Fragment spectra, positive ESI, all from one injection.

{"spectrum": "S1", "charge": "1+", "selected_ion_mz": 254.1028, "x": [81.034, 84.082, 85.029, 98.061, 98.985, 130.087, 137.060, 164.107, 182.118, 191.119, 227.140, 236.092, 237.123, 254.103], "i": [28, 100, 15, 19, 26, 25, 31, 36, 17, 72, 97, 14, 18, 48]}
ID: Likely formula C12H15NO5 ([M+H]+, ion C12H16NO5+). Eluted at 3.5 min.
Assigned peaks: 81.034 = C5H5O+ | 84.082 = C5H10N+ | 85.029 = C4H5O2+ | 98.061 = C5H8NO+ | 130.087 = C6H12NO2+ | 137.060 = C8H9O2+ | 164.107 = C10H14NO+ loss of C2H2O4 | 182.118 = C10H16NO2+ loss of C2O3 | 236.092 = C12H14NO4+ loss of H2O | 254.103 = C12H16NO5+ precursor

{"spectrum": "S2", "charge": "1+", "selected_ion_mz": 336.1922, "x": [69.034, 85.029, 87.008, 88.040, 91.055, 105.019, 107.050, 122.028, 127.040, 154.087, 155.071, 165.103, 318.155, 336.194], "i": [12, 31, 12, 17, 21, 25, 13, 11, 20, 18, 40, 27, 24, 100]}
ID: Fragments with one fitting formula: 165.103 C9H13N2O+, 127.040 C6H7O3+, 107.050 C7H7O+, 105.019 C3H5O4+, 91.055 C7H7+, 88.040 C3H6NO2+, 87.008 C3H3O3+, 85.029 C4H5O2+. Eluted at 3.5 min.

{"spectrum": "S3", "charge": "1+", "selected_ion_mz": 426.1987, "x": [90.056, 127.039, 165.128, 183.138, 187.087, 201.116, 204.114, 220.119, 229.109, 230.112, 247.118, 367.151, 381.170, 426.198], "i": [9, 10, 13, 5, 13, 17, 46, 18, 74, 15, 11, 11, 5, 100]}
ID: Fragments with one fitting formula: 90.056 C3H8NO2+. Eluted at 3.5 min.

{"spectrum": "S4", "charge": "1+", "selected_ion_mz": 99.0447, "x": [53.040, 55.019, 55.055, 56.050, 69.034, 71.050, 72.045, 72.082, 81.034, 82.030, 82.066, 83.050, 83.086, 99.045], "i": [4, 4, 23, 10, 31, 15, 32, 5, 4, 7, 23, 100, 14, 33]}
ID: Likely formula C5H6O2 ([M+H]+, ion C5H7O2+). Eluted at 3.5 min.

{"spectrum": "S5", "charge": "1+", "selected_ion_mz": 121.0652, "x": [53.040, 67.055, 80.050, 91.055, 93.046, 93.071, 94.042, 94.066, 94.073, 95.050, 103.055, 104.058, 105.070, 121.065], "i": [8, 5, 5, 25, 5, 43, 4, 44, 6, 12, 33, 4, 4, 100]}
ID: Ion formula C8H9O+; adduct and structure open. Eluted at 3.6 min.
Assigned peaks: 53.040 = C4H5+ loss of C4H4O | 67.055 = C5H7+ loss of C3H2O | 91.055 = C7H7+ loss of CH2O | 93.071 = C7H9+ loss of CO | 95.050 = C6H7O+ loss of C2H2 | 103.055 = C8H7+ loss of H2O | 121.065 = C8H9O+ precursor

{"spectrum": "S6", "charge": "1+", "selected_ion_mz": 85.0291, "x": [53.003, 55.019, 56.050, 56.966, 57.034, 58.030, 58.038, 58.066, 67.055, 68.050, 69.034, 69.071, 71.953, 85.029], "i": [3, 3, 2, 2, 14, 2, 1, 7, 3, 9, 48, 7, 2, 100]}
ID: Best ion formula, uncertain: C4H5O2+. Eluted at 3.6 min.

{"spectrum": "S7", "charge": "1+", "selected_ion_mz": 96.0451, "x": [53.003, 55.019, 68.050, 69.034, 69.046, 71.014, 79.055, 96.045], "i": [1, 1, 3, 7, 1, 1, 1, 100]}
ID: Neutral losses: HCN to 69.034, CO to 68.050. Fragments with one fitting formula: 68.050 C4H6N+. Eluted at 3.6 min.

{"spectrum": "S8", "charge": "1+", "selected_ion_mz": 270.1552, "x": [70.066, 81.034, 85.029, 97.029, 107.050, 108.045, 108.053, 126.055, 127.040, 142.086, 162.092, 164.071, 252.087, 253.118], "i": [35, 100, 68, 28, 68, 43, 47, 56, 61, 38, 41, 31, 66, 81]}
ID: Best ion formula, uncertain: C10H24NO7+. This ion alone may not settle the call. Eluted at 3.6 min.
Assigned peaks: 81.034 = C5H5O+ | 85.029 = C4H5O2+ | 97.029 = C5H5O2+ | 107.050 = C7H7O+ | 127.040 = C6H7O3+

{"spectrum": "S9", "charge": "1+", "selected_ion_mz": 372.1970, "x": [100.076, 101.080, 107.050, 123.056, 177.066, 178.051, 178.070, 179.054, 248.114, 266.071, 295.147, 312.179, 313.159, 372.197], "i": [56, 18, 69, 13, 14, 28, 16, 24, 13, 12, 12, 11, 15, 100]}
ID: Fragments with one fitting formula: 123.056 C6H7N2O+, 107.050 C7H7O+, 100.076 C5H10NO+. Eluted at 3.6 min.

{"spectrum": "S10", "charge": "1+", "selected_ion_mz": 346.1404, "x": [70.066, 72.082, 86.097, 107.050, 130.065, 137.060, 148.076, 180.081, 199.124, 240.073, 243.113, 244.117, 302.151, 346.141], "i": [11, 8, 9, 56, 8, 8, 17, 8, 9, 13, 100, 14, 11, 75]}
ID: Neutral losses: CO2 to 302.151. Candidate ion formulas, none certain: C17H20N3O5+ (score 0.74, explains 80%). The first would be C17H19N3O5 as [M+H]+. Under C17H20N3O5+: fragments: 302.151 C16H20N3O3+, 243.113 C14H15N2O2+, 199.124 C13H15N2+, 180.081 C13H10N+, 148.076 C9H10NO+, 137.060 C8H9O2+, 130.065 C9H8N+, 107.050 C7H7O+, 86.097 C5H12N+, 72.082 C4H10N+, 70.066 C4H8N+. Eluted at 3.6 min.

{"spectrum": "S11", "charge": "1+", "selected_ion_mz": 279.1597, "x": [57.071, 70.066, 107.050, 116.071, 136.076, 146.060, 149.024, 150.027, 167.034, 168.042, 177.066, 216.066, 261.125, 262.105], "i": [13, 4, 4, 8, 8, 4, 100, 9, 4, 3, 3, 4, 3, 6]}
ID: Likely formula C16H22O4 ([M+H]+, ion C16H23O4+). Class: Benzene and substituted derivatives. Eluted at 3.6 min.
Candidates for C16H22O4 [M+H]+, with the chance of each: 30% Dibutyl phthalate, CCCCOC(=O)c1ccccc1C(=O)OCCCC | 9% Diisobutyl phthalate, CC(C)COC(=O)c1ccccc1C(=O)OCC(C)C | 61% something else
Assigned peaks: 57.071 = C4H9+ | 107.050 = C7H7O+ | 149.024 = C8H5O3+ | 167.034 = C8H7O4+

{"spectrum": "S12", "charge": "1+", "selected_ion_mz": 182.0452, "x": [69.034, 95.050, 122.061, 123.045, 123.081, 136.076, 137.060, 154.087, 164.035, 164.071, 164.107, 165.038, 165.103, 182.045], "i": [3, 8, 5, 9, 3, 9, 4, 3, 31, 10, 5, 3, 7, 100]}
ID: Likely formula C8H7NO4 ([M+H]+, ion C8H8NO4+). Eluted at 3.6 min.
Assigned peaks: 69.034 = C4H5O+ | 95.050 = C6H7O+ loss of C2HNO3 | 123.045 = C7H7O2+ loss of CHNO2 | 164.035 = C8H6NO3+ loss of H2O | 182.045 = C8H8NO4+ precursor

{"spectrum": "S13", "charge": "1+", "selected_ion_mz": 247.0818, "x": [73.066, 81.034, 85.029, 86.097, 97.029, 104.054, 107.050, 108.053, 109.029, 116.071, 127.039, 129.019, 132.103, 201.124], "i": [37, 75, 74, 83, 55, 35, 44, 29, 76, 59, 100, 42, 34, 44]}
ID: Neutral losses: C6H10O5 to 85.029. Fragments with one fitting formula: 129.019 C5H5O4+, 127.039 C6H7O3+, 116.071 C5H10NO2+, 109.029 C6H5O2+, 107.050 C7H7O+, 97.029 C5H5O2+, 85.029 C4H5O2+, 81.034 C5H5O+. Eluted at 3.6 min.

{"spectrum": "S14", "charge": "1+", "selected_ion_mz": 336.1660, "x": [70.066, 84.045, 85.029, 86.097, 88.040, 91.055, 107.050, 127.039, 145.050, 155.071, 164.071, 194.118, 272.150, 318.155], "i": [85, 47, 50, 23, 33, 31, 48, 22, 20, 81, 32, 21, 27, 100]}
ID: Neutral losses: H2O to 318.155, CH2O2 + H2O to 272.150. Fragments with one fitting formula: 127.039 C6H7O3+, 107.050 C7H7O+, 91.055 C7H7+, 88.040 C3H6NO2+, 85.029 C4H5O2+, 84.045 C4H6NO+. Eluted at 3.6 min.

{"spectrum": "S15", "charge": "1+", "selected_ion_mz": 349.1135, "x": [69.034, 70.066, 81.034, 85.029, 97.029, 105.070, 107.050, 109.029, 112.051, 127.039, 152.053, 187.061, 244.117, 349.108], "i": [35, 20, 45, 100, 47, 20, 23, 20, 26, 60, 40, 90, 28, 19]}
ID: Neutral losses: C6H10O5 to 187.061. Fragments with one fitting formula: 127.039 C6H7O3+, 112.051 C4H6N3O+, 109.029 C6H5O2+, 107.050 C7H7O+, 105.070 C8H9+, 97.029 C5H5O2+, 85.029 C4H5O2+, 81.034 C5H5O+, 70.066 C4H8N+. Eluted at 3.6 min.

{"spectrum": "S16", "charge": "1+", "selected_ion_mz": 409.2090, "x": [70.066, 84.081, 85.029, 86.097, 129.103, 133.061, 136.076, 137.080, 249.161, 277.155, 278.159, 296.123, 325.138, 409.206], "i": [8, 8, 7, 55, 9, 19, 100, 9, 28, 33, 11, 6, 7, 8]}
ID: Tentatively Leu-Tyr-Asn, CC(C)CC(N)C(=O)NC(Cc1ccc(O)cc1)C(=O)NC(CC(N)=O)C(=O)O or a related isomer (C19H28N4O6, [M+H]+). Eluted at 3.6 min.
Assigned peaks: 70.066 = C4H8N+ | 84.081 = C5H10N+ | 85.029 = C4H5O2+ | 86.097 = C5H12N+ | 129.103 = C6H13N2O+ | 133.061 = C4H9N2O3+ | 136.076 = C8H10NO+ | 249.161 = C14H21N2O2+ | 409.206 = C19H29N4O6+ precursor

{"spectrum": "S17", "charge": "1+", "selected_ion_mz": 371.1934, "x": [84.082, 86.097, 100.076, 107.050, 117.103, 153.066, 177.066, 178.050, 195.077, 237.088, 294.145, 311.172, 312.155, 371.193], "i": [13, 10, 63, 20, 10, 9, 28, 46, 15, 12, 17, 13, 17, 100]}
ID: Best ion formula, uncertain: C16H27N4O6+. Eluted at 3.6 min.
Assigned peaks: 84.082 = C5H10N+ | 86.097 = C5H12N+ | 100.076 = C5H10NO+ | 107.050 = C7H7O+ | 117.103 = C5H13N2O+ | 153.066 = C7H9N2O2+ | 177.066 = C9H9N2O2+ | 178.050 = C9H8NO3+ | 195.077 = C9H11N2O3+ | 237.088 = C11H13N2O4+ | 311.172 = C14H23N4O4+ loss of C2H4O2 | 371.193 = C16H27N4O6+ precursor

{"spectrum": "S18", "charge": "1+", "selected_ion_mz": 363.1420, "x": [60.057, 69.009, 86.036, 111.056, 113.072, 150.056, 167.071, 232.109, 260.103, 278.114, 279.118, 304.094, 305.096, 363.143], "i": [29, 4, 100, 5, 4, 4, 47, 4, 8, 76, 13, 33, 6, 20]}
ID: Fragments with one fitting formula: 111.056 C5H7N2O+. Candidate ion formulas, none certain: C15H19N6O5+ (score 0.25, explains 77%). Eluted at 3.6 min.

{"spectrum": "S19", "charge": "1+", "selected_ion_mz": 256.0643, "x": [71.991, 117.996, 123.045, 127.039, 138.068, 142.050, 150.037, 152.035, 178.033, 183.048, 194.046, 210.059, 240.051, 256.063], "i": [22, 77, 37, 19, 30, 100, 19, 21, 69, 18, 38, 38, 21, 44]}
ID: Best ion formula, uncertain: C11H14NO4S+. Eluted at 3.6 min.
Assigned peaks: 71.991 = C2H2NS+ | 117.996 = C3H4NO2S+ | 123.045 = C7H7O2+ | 127.039 = C6H7O3+ | 138.068 = C8H10O2+• | 142.050 = C6H8NO3+ | 150.037 = C8H8NS+ | 152.035 = C7H6NO3+ | 178.033 = C9H8NOS+ loss of C2H6O3 | 183.048 = C9H11O2S+ loss of C2H3NO2 | 194.046 = C9H8NO4+ loss of C2H6S | 210.059 = C10H12NO2S+ loss of CH2O2 | 256.063 = C11H14NO4S+ precursor

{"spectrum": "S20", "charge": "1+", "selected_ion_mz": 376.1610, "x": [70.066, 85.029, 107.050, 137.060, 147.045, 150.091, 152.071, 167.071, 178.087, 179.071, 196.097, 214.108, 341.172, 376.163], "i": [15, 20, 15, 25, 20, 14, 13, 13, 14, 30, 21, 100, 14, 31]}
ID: Likely formula C16H25NO9 ([M+H]+, ion C16H26NO9+). Eluted at 3.7 min.
Assigned peaks: 70.066 = C4H8N+ | 85.029 = C4H5O2+ | 107.050 = C7H7O+ | 137.060 = C8H9O2+ | 147.045 = C9H7O2+ | 150.091 = C9H12NO+ | 152.071 = C8H10NO2+ | 167.071 = C9H11O3+ | 178.087 = C10H12NO2+ | 179.071 = C10H11O3+ | 196.097 = C10H14NO3+ | 214.108 = C10H16NO4+ | 376.163 = C16H26NO9+ precursor

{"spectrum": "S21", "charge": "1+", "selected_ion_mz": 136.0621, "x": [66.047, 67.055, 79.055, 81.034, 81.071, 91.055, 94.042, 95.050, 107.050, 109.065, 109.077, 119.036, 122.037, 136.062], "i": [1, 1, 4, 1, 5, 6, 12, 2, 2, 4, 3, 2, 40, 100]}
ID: Ion formula C5H6N5+; adduct and structure open. Eluted at 3.7 min.

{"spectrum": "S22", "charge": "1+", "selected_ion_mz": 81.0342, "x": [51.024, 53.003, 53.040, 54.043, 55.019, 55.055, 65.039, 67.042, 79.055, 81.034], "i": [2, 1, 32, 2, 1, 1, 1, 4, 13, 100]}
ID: Best ion formula, uncertain: C5H5O+. Eluted at 3.7 min.
Assigned peaks: 51.024 = C4H3+ loss of CH2O | 53.040 = C4H5+ loss of CO | 81.034 = C5H5O+ precursor

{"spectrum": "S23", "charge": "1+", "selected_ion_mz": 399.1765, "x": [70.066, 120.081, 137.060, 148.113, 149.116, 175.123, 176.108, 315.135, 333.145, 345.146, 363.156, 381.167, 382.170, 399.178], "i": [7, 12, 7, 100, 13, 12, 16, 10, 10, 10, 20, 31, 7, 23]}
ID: Neutral losses: H2O to 381.167, 2 H2O to 363.156, 3 H2O to 345.146. Candidate ion formulas, none certain: C18H27N2O8+ (score 0.78, explains 67%). The first would be C18H26N2O8 as [M+H]+. Under C18H27N2O8+: fragment formulas: 381.167 C18H25N2O7+, 363.156 C18H23N2O6+, 345.146 C18H21N2O5+, 315.135 C17H19N2O4+, 176.108 C11H14NO+, 175.123 C11H15N2+, 148.113 C10H14N+, 137.060 C8H9O2+, 120.081 C8H10N+, 70.066 C4H8N+. Eluted at 3.7 min.

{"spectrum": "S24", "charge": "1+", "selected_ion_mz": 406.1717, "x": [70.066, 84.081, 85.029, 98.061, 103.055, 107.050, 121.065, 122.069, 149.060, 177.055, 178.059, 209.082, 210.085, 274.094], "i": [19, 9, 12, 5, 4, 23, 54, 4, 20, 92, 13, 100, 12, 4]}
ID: Tentatively Geniposide, COC(=O)C1=COC(OC2OC(CO)C(O)C(O)C2O)C2C(CO)=CCC12 or a related isomer (C17H24O10, [M+NH4]+). Eluted at 3.7 min.
Candidates for C17H24O10 [M+NH4]+, with the chance of each: 33% Geniposide, COC(=O)C1=COC(OC2OC(CO)C(O)C(O)C2O)C2C(CO)=CCC12 | 3% COC(=O)C1=COC(OC2OC(CO)C(O)C(O)C2O)C2=C(C)C(O)CC12 | 3% COCC1=CCC2C(C(=O)O)=COC(OC3OC(CO)C(O)C(O)C3O)C12 | 61% something else
Assigned peaks: 85.029 = C4H5O2+ | 103.055 = C8H7+ | 107.050 = C7H7O+ | 121.065 = C8H9O+ | 149.060 = C9H9O2+ | 177.055 = C10H9O3+ | 209.082 = C11H13O4+ | 274.094 = C11H16NO7+

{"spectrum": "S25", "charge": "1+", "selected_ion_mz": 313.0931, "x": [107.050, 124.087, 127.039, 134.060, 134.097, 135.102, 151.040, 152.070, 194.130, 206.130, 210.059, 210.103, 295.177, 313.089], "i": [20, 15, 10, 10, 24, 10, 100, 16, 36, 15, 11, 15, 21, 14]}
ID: Best ion formula, uncertain: C14H17O8+. This scan alone may not settle the call. Eluted at 3.7 min.

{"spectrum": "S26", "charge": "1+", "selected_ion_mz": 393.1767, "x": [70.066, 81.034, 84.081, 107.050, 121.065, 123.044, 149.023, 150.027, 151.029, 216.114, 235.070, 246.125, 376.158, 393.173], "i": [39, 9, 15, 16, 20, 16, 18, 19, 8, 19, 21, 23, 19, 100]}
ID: Fragments with one fitting formula: 123.044 C7H7O2+, 121.065 C8H9O+, 107.050 C7H7O+, 84.081 C5H10N+, 81.034 C5H5O+, 70.066 C4H8N+. Eluted at 3.7 min.

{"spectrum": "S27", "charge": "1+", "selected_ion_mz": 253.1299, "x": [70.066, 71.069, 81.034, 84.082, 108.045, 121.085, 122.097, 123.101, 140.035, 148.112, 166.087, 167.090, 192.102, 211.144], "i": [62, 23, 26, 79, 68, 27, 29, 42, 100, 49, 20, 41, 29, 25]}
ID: Likely formula C11H16N4O3 ([M+H]+, ion C11H17N4O3+). This scan alone may not settle the call. Eluted at 3.7 min.
Assigned peaks: 70.066 = C4H8N+ | 81.034 = C5H5O+ | 84.082 = C5H10N+ | 108.045 = C6H6NO+ | 122.097 = C8H12N+ | 140.035 = C6H6NO3+ | 148.112 = C10H14N+ | 166.087 = C9H12NO2+ loss of C2H5N3O

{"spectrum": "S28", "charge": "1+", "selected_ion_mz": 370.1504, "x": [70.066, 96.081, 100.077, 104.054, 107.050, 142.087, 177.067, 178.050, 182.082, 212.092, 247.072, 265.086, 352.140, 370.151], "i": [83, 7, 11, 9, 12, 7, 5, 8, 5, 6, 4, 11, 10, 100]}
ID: Best ion formula, uncertain: C17H24NO8+. Eluted at 3.7 min.
Assigned peaks: 70.066 = C4H8N+ | 96.081 = C6H10N+ | 100.077 = C5H10NO+ | 107.050 = C7H7O+ | 142.087 = C7H12NO2+ | 178.050 = C9H8NO3+ | 182.082 = C9H12NO3+ | 212.092 = C10H14NO4+ | 352.140 = C17H22NO7+ loss of H2O | 370.151 = C17H24NO8+ precursor

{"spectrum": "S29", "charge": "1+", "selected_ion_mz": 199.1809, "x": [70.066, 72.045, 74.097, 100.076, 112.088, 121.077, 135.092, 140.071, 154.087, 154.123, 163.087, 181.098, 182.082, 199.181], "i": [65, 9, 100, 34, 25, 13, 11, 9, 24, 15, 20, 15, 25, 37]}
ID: Best ion formula, uncertain: C11H23N2O+. Eluted at 3.7 min.
Assigned peaks: 70.066 = C4H8N+ | 72.045 = C3H6NO+ | 74.097 = C4H12N+ | 100.076 = C5H10NO+ loss of C6H13N | 154.123 = C9H16NO+ loss of C2H7N | 199.181 = C11H23N2O+ precursor

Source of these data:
Organism or sample type: Cyrtopodium glutiniferum
MS platform: Q Exactive Plus
Preparation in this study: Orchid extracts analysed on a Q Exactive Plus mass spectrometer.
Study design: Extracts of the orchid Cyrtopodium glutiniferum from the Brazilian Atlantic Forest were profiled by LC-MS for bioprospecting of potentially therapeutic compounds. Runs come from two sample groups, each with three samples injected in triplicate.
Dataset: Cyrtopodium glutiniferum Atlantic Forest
